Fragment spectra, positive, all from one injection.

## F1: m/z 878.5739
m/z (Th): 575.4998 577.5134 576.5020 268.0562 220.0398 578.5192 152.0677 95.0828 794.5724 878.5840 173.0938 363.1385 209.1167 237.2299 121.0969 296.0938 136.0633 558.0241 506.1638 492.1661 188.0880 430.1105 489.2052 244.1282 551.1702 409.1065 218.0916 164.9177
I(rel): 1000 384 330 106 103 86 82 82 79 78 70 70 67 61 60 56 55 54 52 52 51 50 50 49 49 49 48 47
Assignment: A weak lead: PI 36:3, C45H81O13P, [M+NH4]+. Estimated probability 0.58. Retention time: 19.1 min.
Peaks:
209.1167 = C12H17O3+
218.0916 = C9H17NO3P+
244.1282 = C8H23NO5P+
268.0562 = C8H15NO7P+
296.0938 = C17H14NO4+
489.2052 = C19H38O12P+
878.5840 = C45H85NO13P+ (precursor)

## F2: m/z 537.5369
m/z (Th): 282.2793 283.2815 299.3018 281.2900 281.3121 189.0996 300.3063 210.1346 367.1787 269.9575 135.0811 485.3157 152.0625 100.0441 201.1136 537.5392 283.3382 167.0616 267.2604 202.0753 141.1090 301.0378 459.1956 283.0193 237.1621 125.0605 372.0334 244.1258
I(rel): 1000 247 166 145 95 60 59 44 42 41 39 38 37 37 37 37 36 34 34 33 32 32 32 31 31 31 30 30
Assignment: Best ion formula, uncertain: C34H69N2O2+. This scan alone may not settle the call. Estimated probability 0.69. Retention time: 19.2 min.
Peaks:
282.2793 = C18H36NO+
537.5392 = C34H69N2O2+ (precursor)
Candidates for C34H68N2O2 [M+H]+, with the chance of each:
N-[2-(hexadecanoylamino)ethyl]hexadecanamide, CCCCCCCCCCCCCCCC(=O)NCCNC(=O)CCCCCCCCCCCCCCC: 25%
something else: 75%

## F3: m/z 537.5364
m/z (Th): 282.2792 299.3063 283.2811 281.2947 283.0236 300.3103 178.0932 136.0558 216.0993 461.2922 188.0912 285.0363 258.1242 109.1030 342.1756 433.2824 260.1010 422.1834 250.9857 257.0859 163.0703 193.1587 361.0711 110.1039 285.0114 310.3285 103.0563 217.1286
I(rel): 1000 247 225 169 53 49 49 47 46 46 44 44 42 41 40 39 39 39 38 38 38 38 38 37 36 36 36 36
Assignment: [M+H]+ of C34H68N2O2; a weak lead is N-[2-(hexadecanoylamino)ethyl]hexadecanamide, CCCCCCCCCCCCCCCC(=O)NCCNC(=O)CCCCCCCCCCCCCCC or something close to it. This scan alone may not settle the call. Estimated probability 0.58. Retention time: 19.2 min.
Peaks:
109.1030 = C8H13+
281.2947 = C18H37N2+
282.2792 = C18H36NO+
299.3063 = C18H39N2O+
Candidates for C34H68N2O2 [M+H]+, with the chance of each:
N-[2-(hexadecanoylamino)ethyl]hexadecanamide, CCCCCCCCCCCCCCCC(=O)NCCNC(=O)CCCCCCCCCCCCCCC: 58%
something else: 42%

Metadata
Study organism: Colostethus panamansis
Mass spectrometer: maXis
Medium: R2A broth
Extract: ethyl acetate
Setting: dorsal skin
Title: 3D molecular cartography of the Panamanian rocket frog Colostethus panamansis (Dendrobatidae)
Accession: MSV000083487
